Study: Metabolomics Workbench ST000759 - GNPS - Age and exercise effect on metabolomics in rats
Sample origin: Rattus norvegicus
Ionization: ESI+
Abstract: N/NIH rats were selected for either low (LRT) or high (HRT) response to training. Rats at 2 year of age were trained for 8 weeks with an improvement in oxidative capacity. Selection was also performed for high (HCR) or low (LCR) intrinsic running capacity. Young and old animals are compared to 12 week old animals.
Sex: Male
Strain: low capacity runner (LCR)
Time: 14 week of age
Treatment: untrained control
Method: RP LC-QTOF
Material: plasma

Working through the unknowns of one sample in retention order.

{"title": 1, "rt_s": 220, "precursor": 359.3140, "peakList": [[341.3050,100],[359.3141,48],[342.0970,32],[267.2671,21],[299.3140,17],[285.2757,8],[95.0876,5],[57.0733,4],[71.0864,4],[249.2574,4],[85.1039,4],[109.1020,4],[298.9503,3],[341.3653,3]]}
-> A weak lead: MG 18:0, C21H42O4, [M+H]+. This scan alone may not settle the call. Estimated probability 0.58.
Annotated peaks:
267.2671 C18H35O+
341.3050 C21H41O3+
359.3141 C21H43O4+ precursor

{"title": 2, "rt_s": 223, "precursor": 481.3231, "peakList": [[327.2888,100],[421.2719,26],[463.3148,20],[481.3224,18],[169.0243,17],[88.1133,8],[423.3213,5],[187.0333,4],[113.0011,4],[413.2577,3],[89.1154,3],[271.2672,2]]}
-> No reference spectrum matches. Formula candidates: C26H45N2O6+, score 0.78. Top candidate: [M+H]+ of C26H44N2O6. Under C26H45N2O6+: fragment formulas: 463.3148 C26H43N2O5+, 423.3213 C24H43N2O4+, 421.2719 C23H37N2O5+, 327.2888 C20H39O3+, 169.0243 C6H5N2O4+. Neutral losses: H2O to 463.3148.

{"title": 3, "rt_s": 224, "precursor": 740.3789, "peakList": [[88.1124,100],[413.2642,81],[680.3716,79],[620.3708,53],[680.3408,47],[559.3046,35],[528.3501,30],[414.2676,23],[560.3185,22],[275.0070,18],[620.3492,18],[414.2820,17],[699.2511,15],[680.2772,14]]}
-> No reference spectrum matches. No formula scored well. Neutral losses: C6H12O6 to 560.3185. Fragments with one fitting formula: 88.1124 C5H14N+.

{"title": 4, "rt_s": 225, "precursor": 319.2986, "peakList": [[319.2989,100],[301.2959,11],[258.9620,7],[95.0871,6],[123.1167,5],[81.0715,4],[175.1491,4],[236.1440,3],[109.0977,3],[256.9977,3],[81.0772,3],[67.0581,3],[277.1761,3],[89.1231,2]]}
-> Tentative composition C22H39O+.

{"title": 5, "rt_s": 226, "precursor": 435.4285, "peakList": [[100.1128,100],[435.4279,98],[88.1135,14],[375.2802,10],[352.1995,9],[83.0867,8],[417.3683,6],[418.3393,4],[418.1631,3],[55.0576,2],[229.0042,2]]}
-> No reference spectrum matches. Formula candidates: C28H55N2O+, score 0.24. Fragments with one fitting formula: 100.1128 C6H14N+.

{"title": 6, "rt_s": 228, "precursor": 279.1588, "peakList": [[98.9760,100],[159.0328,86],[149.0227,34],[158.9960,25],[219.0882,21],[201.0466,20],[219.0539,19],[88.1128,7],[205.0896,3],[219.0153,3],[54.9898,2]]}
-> Reads as calcium adduct ion (CaC10H27N2O4+). Estimated probability 0.73.

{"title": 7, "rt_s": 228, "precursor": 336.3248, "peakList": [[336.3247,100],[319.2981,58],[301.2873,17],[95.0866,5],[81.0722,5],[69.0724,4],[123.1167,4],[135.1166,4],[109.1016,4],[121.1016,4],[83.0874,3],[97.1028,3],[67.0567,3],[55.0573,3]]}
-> Composition C22H42NO+; not identified further. This scan alone may not settle the call. Estimated probability 0.98.
Annotated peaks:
109.1016 C8H13+
121.1016 C9H13+
123.1167 C9H15+
135.1166 C10H15+
319.2981 C22H39O+
336.3247 C22H42NO+ precursor

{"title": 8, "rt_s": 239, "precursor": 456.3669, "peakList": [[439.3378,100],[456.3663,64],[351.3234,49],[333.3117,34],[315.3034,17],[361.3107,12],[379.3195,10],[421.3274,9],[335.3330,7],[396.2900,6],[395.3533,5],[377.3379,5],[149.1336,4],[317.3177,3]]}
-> Tentative composition C26H50NO5+. This scan alone may not settle the call.

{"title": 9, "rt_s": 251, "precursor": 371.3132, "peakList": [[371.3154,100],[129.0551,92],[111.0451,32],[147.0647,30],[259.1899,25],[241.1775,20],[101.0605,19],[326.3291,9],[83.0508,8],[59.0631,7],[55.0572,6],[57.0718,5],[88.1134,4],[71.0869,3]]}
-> Composition C22H43O4+; not identified further. This scan alone may not settle the call. Estimated probability 0.95.
Annotated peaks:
101.0605 C5H9O2+
129.0551 C6H9O3+
147.0647 C6H11O4+
259.1899 C14H27O4+
371.3154 C22H43O4+ precursor

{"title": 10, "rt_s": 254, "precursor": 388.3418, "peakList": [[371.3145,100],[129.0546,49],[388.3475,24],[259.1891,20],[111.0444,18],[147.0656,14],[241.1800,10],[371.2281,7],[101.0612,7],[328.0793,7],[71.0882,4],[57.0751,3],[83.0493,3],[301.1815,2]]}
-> [M+NH4]+ of C22H42O4, probably Di(2-ethylhexyl) adipate, CCCCC(CC)COC(=O)CCCCC(=O)OCC(CC)CCCC. Class: Fatty Acyls. Estimated probability 0.85.
Candidates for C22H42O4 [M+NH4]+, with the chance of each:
Di(2-ethylhexyl) adipate, CCCCC(CC)COC(=O)CCCCC(=O)OCC(CC)CCCC (85%)
Dioctyl adipate, CCCCCCCCOC(=O)CCCCC(=O)OCCCCCCCC (7%)
none of these (8%)
Annotated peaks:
111.0444 C6H7O2+
129.0546 C6H9O3+
147.0656 C6H11O4+
259.1891 C14H27O4+ (piece *OC(=O)CCCCC(=O)OCC(CC)CCCC)
371.3145 C22H43O4+

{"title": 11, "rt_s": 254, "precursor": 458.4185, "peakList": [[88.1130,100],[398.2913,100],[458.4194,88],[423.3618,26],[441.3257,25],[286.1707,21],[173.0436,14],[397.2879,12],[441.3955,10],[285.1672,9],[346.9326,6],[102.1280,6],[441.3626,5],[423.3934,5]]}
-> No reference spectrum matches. No formula scored well. Fragments with one fitting formula: 102.1280 C6H16N+, 88.1130 C5H14N+.

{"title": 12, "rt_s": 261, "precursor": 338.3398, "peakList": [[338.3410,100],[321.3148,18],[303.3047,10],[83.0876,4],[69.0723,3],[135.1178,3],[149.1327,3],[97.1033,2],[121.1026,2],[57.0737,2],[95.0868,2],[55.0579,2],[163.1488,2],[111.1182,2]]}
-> Composition C22H44NO+; not identified further. This scan alone may not settle the call. Estimated probability 0.97.
Annotated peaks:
135.1178 C10H15+
149.1327 C11H17+
163.1488 C12H19+
303.3047 C22H39+
321.3148 C22H41O+
338.3410 C22H44NO+ precursor

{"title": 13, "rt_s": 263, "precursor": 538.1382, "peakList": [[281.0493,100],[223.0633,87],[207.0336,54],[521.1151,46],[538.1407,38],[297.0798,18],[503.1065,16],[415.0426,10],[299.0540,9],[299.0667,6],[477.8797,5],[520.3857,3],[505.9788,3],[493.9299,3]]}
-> Likely siloxane background ion. Estimated probability 0.95.

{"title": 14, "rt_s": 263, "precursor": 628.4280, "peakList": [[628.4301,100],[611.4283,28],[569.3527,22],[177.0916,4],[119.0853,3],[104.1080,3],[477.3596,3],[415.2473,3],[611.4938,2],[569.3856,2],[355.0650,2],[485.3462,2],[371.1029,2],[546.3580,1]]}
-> Probably LPC 24:1, C32H64NO7P, as [M+Na]+. Estimated probability 0.75.
Annotated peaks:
104.1080 C5H14NO+
119.0853 C9H11+
177.0916 C11H13O2+
628.4301 C32H64NNaO7P+ precursor

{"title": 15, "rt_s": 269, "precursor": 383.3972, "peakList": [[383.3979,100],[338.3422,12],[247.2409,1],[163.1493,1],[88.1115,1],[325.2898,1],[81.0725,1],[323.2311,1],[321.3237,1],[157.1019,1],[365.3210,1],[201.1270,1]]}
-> Tentative composition C24H51N2O+. This scan alone may not settle the call. Estimated probability 0.72.
Candidates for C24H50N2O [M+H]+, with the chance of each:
N-[3-(dimethylamino)propyl]nonadecanamide, CCCCCCCCCCCCCCCCCCC(=O)NCCCN(C)C (11%)
N-[4-(dimethylamino)butyl]octadecanamide, CCCCCCCCCCCCCCCCCC(=O)NCCCCN(C)C (5%)
none of these (84%)
Annotated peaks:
88.1115 C5H14N+
338.3422 C22H44NO+
383.3979 C24H51N2O+ precursor
